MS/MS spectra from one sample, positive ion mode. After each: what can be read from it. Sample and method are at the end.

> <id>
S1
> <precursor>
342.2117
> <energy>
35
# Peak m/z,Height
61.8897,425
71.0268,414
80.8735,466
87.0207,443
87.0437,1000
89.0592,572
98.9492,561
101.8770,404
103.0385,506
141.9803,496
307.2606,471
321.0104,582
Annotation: Tentative composition C14H32NO8+. A better scan would help confirm this. Much of the strong signal is not assigned to this ion. Retention 3.3 min.

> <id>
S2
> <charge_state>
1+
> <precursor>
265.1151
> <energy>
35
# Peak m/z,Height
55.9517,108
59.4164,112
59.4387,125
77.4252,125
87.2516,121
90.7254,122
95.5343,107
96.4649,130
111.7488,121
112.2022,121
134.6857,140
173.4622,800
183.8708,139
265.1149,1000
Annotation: Composition C11H18N2NaO4+; not identified further. This ion alone may not settle the call. Much of the strong signal is not assigned to this ion. Retention 3.3 min.

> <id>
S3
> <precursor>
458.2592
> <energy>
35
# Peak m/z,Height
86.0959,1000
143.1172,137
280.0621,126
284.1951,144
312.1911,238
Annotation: Formula: undetermined. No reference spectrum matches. Retention 3.4 min.

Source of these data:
Sample origin: Homo sapiens
Acquired on: Obitrap ID-X Tribrid
Study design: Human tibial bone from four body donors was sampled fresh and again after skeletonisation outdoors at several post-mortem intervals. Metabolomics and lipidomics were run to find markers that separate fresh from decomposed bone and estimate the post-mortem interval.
This injection: method: HILIC, positive ESI, metabolomics; time: 2-10 days (fresh, pre-placement); clinical group: deceased body donor; decomposition stage: Fresh; material: tibial bone
Title: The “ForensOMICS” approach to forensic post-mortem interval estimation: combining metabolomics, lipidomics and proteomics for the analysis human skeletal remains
